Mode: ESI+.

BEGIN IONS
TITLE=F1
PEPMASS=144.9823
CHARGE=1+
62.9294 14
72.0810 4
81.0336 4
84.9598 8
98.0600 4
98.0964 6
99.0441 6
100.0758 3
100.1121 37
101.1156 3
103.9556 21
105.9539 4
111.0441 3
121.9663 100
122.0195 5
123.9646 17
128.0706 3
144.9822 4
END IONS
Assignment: Reads as inorganic or metal-containing ion. A better scan would help confirm this. Estimated probability 0.78. It comes off at 5.3 min.

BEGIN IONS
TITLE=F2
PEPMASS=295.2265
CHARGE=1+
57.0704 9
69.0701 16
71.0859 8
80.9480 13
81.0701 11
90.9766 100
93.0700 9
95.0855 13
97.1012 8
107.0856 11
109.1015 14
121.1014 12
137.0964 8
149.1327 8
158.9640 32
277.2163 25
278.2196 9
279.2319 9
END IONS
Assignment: Ion C18H31O3+, likely [M+H]+ of C18H30O3; structure open. Some main peaks are unassigned, so the spectrum may be mixed. It comes off at 5.4 min.

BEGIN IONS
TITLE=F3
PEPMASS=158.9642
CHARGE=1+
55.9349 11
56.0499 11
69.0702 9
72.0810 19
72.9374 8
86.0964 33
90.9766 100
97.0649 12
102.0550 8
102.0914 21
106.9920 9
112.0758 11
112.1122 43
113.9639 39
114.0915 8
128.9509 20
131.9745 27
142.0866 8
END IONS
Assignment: Reads as inorganic or metal-containing ion. A better scan would help confirm this. Estimated probability 0.78. It comes off at 5.4 min.

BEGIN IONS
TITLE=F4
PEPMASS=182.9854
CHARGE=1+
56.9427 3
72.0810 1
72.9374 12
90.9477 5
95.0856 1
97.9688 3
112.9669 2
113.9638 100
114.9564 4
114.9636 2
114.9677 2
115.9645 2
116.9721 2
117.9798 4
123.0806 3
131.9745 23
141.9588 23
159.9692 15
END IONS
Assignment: Reads as inorganic or metal-containing ion. Estimated probability 0.80. It comes off at 5.4 min.

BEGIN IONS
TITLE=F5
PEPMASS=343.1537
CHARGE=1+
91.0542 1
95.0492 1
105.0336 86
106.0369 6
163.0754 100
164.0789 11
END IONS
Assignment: Tentatively Di(propylene glycol) dibenzoate, CC(COCC(C)OC(=O)c1ccccc1)OC(=O)c1ccccc1 (C20H22O5, [M+H]+). Class: Benzene and substituted derivatives. Estimated probability 0.61. It comes off at 5.5 min.
Assigned peaks: m/z 163.0754 C10H11O2+ loss of C10H12O3; m/z 105.0336 C7H5O+
Chance of each structure for C20H22O5 [M+H]+: Di(propylene glycol) dibenzoate, CC(COCC(C)OC(=O)c1ccccc1)OC(=O)c1ccccc1 (0.61); 2-(2-benzoyloxypropoxy)propyl benzoate, CC(COC(=O)c1ccccc1)OCC(C)OC(=O)c1ccccc1 (0.11); 3-(3-benzoyloxypropoxy)propyl benzoate, O=C(OCCCOCCCOC(=O)c1ccccc1)c1ccccc1 (0.10); 2-(1-benzoyloxypropan-2-yloxy)propyl benzoate, CC(COC(=O)c1ccccc1)OC(C)COC(=O)c1ccccc1 (0.09); something else (0.09)

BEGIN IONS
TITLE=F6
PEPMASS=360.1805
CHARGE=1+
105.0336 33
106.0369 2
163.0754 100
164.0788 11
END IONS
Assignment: Tentatively Di(propylene glycol) dibenzoate, CC(COCC(C)OC(=O)c1ccccc1)OC(=O)c1ccccc1 (C20H22O5, [M+NH4]+). Class: Benzene and substituted derivatives. Estimated probability 0.63. It comes off at 5.5 min.
Assigned peaks: m/z 163.0754 C10H11O2+ loss of C10H15NO3; m/z 105.0336 C7H5O+
Chance of each structure for C20H22O5 [M+NH4]+: Di(propylene glycol) dibenzoate, CC(COCC(C)OC(=O)c1ccccc1)OC(=O)c1ccccc1 (0.63); 2-(2-benzoyloxypropoxy)propyl benzoate, CC(COC(=O)c1ccccc1)OCC(C)OC(=O)c1ccccc1 (0.14); 2-(1-benzoyloxypropan-2-yloxy)propyl benzoate, CC(COC(=O)c1ccccc1)OC(C)COC(=O)c1ccccc1 (0.06); 3-(3-benzoyloxypropoxy)propyl benzoate, O=C(OCCCOCCCOC(=O)c1ccccc1)c1ccccc1 (0.04); something else (0.13)

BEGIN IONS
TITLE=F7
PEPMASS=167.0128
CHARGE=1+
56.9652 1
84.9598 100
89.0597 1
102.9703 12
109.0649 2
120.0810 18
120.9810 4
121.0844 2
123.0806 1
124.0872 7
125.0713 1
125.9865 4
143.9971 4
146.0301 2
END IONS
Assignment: Reads as calcium adduct ion (CaC5H7N2O2+). Estimated probability 0.86. It comes off at 5.6 min.

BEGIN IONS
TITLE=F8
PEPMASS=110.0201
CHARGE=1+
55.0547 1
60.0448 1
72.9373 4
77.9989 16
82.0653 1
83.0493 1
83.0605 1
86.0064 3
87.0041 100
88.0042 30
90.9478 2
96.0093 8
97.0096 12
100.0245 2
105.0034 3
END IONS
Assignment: Reads as magnesium adduct ion (MgC2H4N3O+). Estimated probability 0.91. It comes off at 5.6 min.

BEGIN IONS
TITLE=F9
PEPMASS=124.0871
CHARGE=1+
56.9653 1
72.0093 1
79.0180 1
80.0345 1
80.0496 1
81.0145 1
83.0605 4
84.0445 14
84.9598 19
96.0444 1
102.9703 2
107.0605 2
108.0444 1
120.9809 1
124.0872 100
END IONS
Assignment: Best ion formula, uncertain: C6H10N3+. This spectrum alone may not be enough to confirm it. It comes off at 5.6 min.

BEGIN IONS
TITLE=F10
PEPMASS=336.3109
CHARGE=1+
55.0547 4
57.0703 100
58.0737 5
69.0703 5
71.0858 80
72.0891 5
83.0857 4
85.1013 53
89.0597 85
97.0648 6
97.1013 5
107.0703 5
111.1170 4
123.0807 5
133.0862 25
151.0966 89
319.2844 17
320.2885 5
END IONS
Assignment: [M+NH4]+ of C18H38O4; probably Triethylene Glycol Monododecyl Ether, CCCCCCCCCCCCOCCOCCOCCO or a near isomer. Estimated probability 0.78. It comes off at 5.7 min.
Assigned peaks: m/z 319.2844 C18H39O4+ loss of NH3; m/z 151.0966 C6H15O4+ loss of C12H27N; m/z 123.0807 C8H11O+; m/z 111.1170 C8H15+; m/z 107.0703 C4H11O3+; m/z 97.1013 C7H13+; m/z 97.0648 C6H9O+; m/z 85.1013 C6H13+; m/z 83.0857 C6H11+; m/z 71.0858 C5H11+; m/z 69.0703 C5H9+; m/z 57.0703 C4H9+; m/z 55.0547 C4H7+
Chance of each structure for C18H38O4 [M+NH4]+: Triethylene Glycol Monododecyl Ether, CCCCCCCCCCCCOCCOCCOCCO (0.78); 2-[2-[2-(10-methylundecoxy)ethoxy]ethoxy]ethanol, CC(C)CCCCCCCCCOCCOCCOCCO (0.03); something else (0.19)

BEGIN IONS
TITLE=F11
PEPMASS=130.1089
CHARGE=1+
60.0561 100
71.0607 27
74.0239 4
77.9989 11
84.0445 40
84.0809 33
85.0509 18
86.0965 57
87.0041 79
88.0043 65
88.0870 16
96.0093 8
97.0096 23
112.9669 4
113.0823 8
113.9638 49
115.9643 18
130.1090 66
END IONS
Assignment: Best ion formula, uncertain: C4H12N5+. Some main peaks are unassigned, so the spectrum may be mixed. It comes off at 5.7 min.

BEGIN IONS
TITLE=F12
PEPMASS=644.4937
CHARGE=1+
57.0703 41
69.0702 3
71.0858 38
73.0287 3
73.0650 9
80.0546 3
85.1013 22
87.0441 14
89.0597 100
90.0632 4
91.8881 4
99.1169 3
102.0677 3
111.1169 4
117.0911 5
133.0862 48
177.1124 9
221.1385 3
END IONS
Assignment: [M+NH4]+ of C32H66O11; a weak lead is CCCCCCCCCCCCOCCOCCOCCOCCOCCOCCOCCOCCOCCOCCO or something close to it. Class: Organooxygen compounds. Estimated probability 0.54. It comes off at 5.8 min.
Assigned peaks: m/z 177.1124 C8H17O4+; m/z 133.0862 C6H13O3+; m/z 117.0911 C6H13O2+; m/z 89.0597 C4H9O2+; m/z 87.0441 C4H7O2+; m/z 85.1013 C6H13+; m/z 73.0650 C4H9O+; m/z 71.0858 C5H11+; m/z 57.0703 C4H9+
Chance of each structure for C32H66O11 [M+NH4]+: CCCCCCCCCCCCOCCOCCOCCOCCOCCOCCOCCOCCOCCOCCO (0.54); something else (0.46)

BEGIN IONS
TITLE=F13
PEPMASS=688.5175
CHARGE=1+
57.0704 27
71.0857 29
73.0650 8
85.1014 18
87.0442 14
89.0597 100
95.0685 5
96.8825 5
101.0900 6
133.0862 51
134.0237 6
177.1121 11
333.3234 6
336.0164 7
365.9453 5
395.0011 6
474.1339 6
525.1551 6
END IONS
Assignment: [M+NH4]+ of C34H70O12; a weak lead is CCCCCCCCCCCCOCCOCCOCCOCCOCCOCCOCCOCCOCCOCCOCCO or something close to it. Class: Organooxygen compounds. Estimated probability 0.55. It comes off at 5.8 min.
Assigned peaks: m/z 177.1121 C8H17O4+; m/z 133.0862 C6H13O3+; m/z 89.0597 C4H9O2+; m/z 87.0442 C4H7O2+; m/z 85.1014 C6H13+; m/z 73.0650 C4H9O+; m/z 71.0857 C5H11+; m/z 57.0704 C4H9+
Chance of each structure for C34H70O12 [M+NH4]+: CCCCCCCCCCCCOCCOCCOCCOCCOCCOCCOCCOCCOCCOCCOCCO (0.55); something else (0.45)

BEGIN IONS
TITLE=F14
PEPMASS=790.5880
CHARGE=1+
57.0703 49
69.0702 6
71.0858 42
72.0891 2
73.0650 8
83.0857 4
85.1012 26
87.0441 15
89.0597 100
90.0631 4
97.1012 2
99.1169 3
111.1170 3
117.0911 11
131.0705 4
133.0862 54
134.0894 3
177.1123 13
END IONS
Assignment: Ion C39H84NO14+, likely [M+NH4]+ of C39H80O14; structure open. Estimated probability 0.90. It comes off at 5.8 min.
Assigned peaks: m/z 177.1123 C8H17O4+; m/z 133.0862 C6H13O3+; m/z 117.0911 C6H13O2+; m/z 89.0597 C4H9O2+; m/z 87.0441 C4H7O2+; m/z 85.1012 C6H13+; m/z 73.0650 C4H9O+; m/z 71.0858 C5H11+; m/z 69.0702 C5H9+; m/z 57.0703 C4H9+
Chance of each structure for C39H80O14 [M+NH4]+: CCCCCCCCCCCCCOCCOCCOCCOCCOCCOCCOCCOCCOCCOCCOCCOCCOCCO (0.26); CC(C)CCCCCCCCCCOCCOCCOCCOCCOCCOCCOCCOCCOCCOCCOCCOCCOCCO (0.05); something else (0.69)

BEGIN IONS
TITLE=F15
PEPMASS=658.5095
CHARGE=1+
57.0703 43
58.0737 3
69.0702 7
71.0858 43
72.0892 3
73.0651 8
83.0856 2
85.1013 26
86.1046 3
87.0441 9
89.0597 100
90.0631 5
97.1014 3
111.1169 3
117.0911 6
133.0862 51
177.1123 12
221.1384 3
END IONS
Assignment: [M+NH4]+ of C33H68O11; a weak lead is C13-Alcohol-10-ethoxylate, CCCCCCCCCCCCCOCCOCCOCCOCCOCCOCCOCCOCCOCCOCCO or something close to it. Class: Organooxygen compounds. Estimated probability 0.52. It comes off at 5.8 min.
Assigned peaks: m/z 177.1123 C8H17O4+; m/z 133.0862 C6H13O3+; m/z 117.0911 C6H13O2+; m/z 89.0597 C4H9O2+; m/z 87.0441 C4H7O2+; m/z 85.1013 C6H13+; m/z 73.0651 C4H9O+; m/z 71.0858 C5H11+; m/z 69.0702 C5H9+; m/z 57.0703 C4H9+
Chance of each structure for C33H68O11 [M+NH4]+: C13-Alcohol-10-ethoxylate, CCCCCCCCCCCCCOCCOCCOCCOCCOCCOCCOCCOCCOCCOCCO (0.38); CC(C)CCCCCCCCCCOCCOCCOCCOCCOCCOCCOCCOCCOCCOCCO (0.04); something else (0.58)

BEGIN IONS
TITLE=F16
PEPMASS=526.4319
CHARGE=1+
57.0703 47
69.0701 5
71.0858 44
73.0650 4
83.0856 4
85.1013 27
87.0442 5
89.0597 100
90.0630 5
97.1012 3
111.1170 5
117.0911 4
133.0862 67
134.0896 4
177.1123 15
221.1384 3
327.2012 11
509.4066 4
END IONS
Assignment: [M+NH4]+ of C27H56O8; a weak lead is CCCCCCCCCCCCCOCCOCCOCCOCCOCCOCCOCCO or something close to it. Class: Organooxygen compounds. Estimated probability 0.69. It comes off at 5.9 min.
Assigned peaks: m/z 509.4066 C27H57O8+ loss of NH3; m/z 327.2012 C14H31O8+ loss of C13H29N; m/z 111.1170 C8H15+; m/z 87.0442 C4H7O2+; m/z 85.1013 C6H13+; m/z 83.0856 C6H11+; m/z 73.0650 C4H9O+; m/z 71.0858 C5H11+; m/z 69.0701 C5H9+; m/z 57.0703 C4H9+
Chance of each structure for C27H56O8 [M+NH4]+: CCCCCCCCCCCCCOCCOCCOCCOCCOCCOCCOCCO (0.69); CC(C)CCCCCCCCCCOCCOCCOCCOCCOCCOCCOCCO (0.04); something else (0.27)

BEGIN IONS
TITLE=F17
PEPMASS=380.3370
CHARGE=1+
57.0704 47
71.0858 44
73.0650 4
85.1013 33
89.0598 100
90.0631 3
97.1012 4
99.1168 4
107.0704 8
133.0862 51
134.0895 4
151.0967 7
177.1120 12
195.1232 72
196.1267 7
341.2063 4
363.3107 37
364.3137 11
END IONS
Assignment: [M+NH4]+ of C20H42O5; probably 3,6,9,12-Tetraoxatetracosan-1-ol, CCCCCCCCCCCCOCCOCCOCCOCCO or a near isomer. Class: Organooxygen compounds. Estimated probability 0.79. It comes off at 5.9 min.
Assigned peaks: m/z 363.3107 C20H43O5+ loss of NH3; m/z 195.1232 C8H19O5+ loss of C12H27N; m/z 151.0967 C6H15O4+; m/z 107.0704 C4H11O3+; m/z 85.1013 C6H13+; m/z 71.0858 C5H11+; m/z 57.0704 C4H9+
Chance of each structure for C20H42O5 [M+NH4]+: 3,6,9,12-Tetraoxatetracosan-1-ol, CCCCCCCCCCCCOCCOCCOCCOCCO (0.79); 2-[2-[2-[2-(5-methylundecoxy)ethoxy]ethoxy]ethoxy]ethanol, CCCCCCC(C)CCCCOCCOCCOCCOCCO (0.05); something else (0.16)

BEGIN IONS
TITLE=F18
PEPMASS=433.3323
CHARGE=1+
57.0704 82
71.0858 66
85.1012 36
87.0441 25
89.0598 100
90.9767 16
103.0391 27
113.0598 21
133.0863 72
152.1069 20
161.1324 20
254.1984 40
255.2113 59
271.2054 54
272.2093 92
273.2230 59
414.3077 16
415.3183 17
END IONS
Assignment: Best ion formula, uncertain: C27H45O4+. A better scan would help confirm this. Estimated probability 0.73. It comes off at 6.0 min.
Assigned peaks: m/z 271.2054 C19H27O+ loss of C8H18O3; m/z 255.2113 C19H27+ loss of C8H18O4; m/z 161.1324 C12H17+; m/z 113.0598 C6H9O2+; m/z 103.0391 C4H7O3+; m/z 87.0441 C4H7O2+; m/z 85.1012 C6H13+; m/z 71.0858 C5H11+; m/z 57.0704 C4H9+

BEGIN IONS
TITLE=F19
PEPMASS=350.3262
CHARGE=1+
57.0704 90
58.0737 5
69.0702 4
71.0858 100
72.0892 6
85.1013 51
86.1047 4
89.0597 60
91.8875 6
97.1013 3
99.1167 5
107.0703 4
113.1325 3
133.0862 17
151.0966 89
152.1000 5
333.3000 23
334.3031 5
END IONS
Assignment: [M+NH4]+ of C19H40O4; a weak lead is 2-[2-(2-tridecoxyethoxy)ethoxy]ethanol, CCCCCCCCCCCCCOCCOCCOCCO or something close to it. Class: Organooxygen compounds. Estimated probability 0.58. It comes off at 6.0 min.
Assigned peaks: m/z 333.3000 C19H41O4+ loss of NH3; m/z 151.0966 C6H15O4+ loss of C13H29N; m/z 99.1167 C7H15+; m/z 85.1013 C6H13+; m/z 71.0858 C5H11+; m/z 69.0702 C5H9+; m/z 57.0704 C4H9+
Chance of each structure for C19H40O4 [M+NH4]+: 2-[2-(2-tridecoxyethoxy)ethoxy]ethanol, CCCCCCCCCCCCCOCCOCCOCCO (0.58); 2-[2-[2-(11-methyldodecoxy)ethoxy]ethoxy]ethanol, CC(C)CCCCCCCCCCOCCOCCOCCO (0.07); something else (0.35)

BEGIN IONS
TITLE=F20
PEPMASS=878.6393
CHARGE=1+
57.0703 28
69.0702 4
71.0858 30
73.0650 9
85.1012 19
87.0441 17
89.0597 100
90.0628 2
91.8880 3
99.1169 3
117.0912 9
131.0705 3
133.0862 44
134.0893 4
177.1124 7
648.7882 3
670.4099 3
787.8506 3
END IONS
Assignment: [M+NH4]+ of C43H88O16; a weak lead is CCCCCCCCCCCCCOCCOCCOCCOCCOCCOCCOCCOCCOCCOCCOCCOCCOCCOCCOCCO or something close to it. Estimated probability 0.51. It comes off at 6.0 min.
Assigned peaks: m/z 177.1124 C8H17O4+; m/z 133.0862 C6H13O3+; m/z 117.0912 C6H13O2+; m/z 89.0597 C4H9O2+; m/z 87.0441 C4H7O2+; m/z 85.1012 C6H13+; m/z 73.0650 C4H9O+; m/z 71.0858 C5H11+; m/z 57.0703 C4H9+
Chance of each structure for C43H88O16 [M+NH4]+: CCCCCCCCCCCCCOCCOCCOCCOCCOCCOCCOCCOCCOCCOCCOCCOCCOCCOCCOCCO (0.28); CC(C)CCCCCCCCCCOCCOCCOCCOCCOCCOCCOCCOCCOCCOCCOCCOCCOCCOCCOCCO (0.07); something else (0.65)

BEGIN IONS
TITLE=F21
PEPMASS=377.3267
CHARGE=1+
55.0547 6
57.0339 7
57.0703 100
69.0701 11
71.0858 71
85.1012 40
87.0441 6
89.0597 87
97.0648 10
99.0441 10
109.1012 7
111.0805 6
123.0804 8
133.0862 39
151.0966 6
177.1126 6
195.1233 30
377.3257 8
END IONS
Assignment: [M+H]+ of C21H44O5; a weak lead is 2-[2-[2-(2-tridecoxyethoxy)ethoxy]ethoxy]ethanol, CCCCCCCCCCCCCOCCOCCOCCOCCO or something close to it. Class: Organooxygen compounds. Estimated probability 0.55. It comes off at 6.0 min.
Assigned peaks: m/z 377.3257 C21H45O5+ precursor; m/z 195.1233 C8H19O5+ loss of C13H26; m/z 151.0966 C6H15O4+; m/z 123.0804 C8H11O+; m/z 111.0805 C7H11O+; m/z 109.1012 C8H13+; m/z 99.0441 C5H7O2+; m/z 97.0648 C6H9O+; m/z 87.0441 C4H7O2+; m/z 85.1012 C6H13+; m/z 71.0858 C5H11+; m/z 69.0701 C5H9+; m/z 57.0703 C4H9+; m/z 57.0339 C3H5O+; m/z 55.0547 C4H7+
Chance of each structure for C21H44O5 [M+H]+: 2-[2-[2-(2-tridecoxyethoxy)ethoxy]ethoxy]ethanol, CCCCCCCCCCCCCOCCOCCOCCOCCO (0.55); something else (0.45)

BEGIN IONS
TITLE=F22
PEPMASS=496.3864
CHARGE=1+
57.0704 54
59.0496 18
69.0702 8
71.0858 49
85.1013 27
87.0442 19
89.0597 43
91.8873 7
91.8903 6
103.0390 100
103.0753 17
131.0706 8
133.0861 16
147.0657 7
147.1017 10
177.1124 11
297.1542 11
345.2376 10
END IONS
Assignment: [M+NH4]+ of C25H50O8; a weak lead is CCCCCCCCCCCCCOCCOCCOCCOCCOCCOCC(=O)O or something close to it. Estimated probability 0.58. It comes off at 6.0 min.
Assigned peaks: m/z 297.1542 C12H25O8+ loss of C13H29N; m/z 177.1124 C8H17O4+; m/z 147.1017 C7H15O3+; m/z 147.0657 C6H11O4+; m/z 133.0861 C6H13O3+; m/z 131.0706 C6H11O3+; m/z 103.0753 C5H11O2+; m/z 103.0390 C4H7O3+; m/z 89.0597 C4H9O2+; m/z 87.0442 C4H7O2+; m/z 85.1013 C6H13+; m/z 71.0858 C5H11+; m/z 69.0702 C5H9+; m/z 59.0496 C3H7O+; m/z 57.0704 C4H9+
Chance of each structure for C25H50O8 [M+NH4]+: CCCCCCCCCCCCCOCCOCCOCCOCCOCCOCC(=O)O (0.58); something else (0.42)

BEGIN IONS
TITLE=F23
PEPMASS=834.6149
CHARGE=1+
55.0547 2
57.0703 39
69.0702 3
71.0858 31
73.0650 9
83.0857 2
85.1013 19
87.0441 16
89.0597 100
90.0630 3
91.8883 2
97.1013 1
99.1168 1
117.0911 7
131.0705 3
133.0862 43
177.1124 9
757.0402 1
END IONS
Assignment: Ion C41H88NO15+, likely [M+NH4]+ of C41H84O15; structure open. Class: Organooxygen compounds. Estimated probability 0.83. It comes off at 6.0 min.
Assigned peaks: m/z 177.1124 C8H17O4+; m/z 133.0862 C6H13O3+; m/z 117.0911 C6H13O2+; m/z 89.0597 C4H9O2+; m/z 87.0441 C4H7O2+; m/z 85.1013 C6H13+; m/z 73.0650 C4H9O+; m/z 71.0858 C5H11+; m/z 57.0703 C4H9+
Chance of each structure for C41H84O15 [M+NH4]+: CCCCCCCCCCCCCOCCOCCOCCOCCOCCOCCOCCOCCOCCOCCOCCOCCOCCOCCO (0.28); CC(C)CCCCCCCCCCOCCOCCOCCOCCOCCOCCOCCOCCOCCOCCOCCOCCOCCOCCO (0.06); something else (0.66)

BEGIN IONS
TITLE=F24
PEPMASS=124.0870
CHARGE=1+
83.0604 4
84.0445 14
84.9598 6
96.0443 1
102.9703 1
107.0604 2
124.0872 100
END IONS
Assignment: Best ion formula, uncertain: C6H10N3+. It comes off at 6.1 min.

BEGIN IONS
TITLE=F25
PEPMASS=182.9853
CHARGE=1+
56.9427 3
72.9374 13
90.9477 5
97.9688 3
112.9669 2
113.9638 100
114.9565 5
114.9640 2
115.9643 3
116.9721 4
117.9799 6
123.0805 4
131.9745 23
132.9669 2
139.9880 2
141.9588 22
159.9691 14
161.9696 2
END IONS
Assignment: Reads as inorganic or metal-containing ion. Estimated probability 0.80. It comes off at 6.1 min.
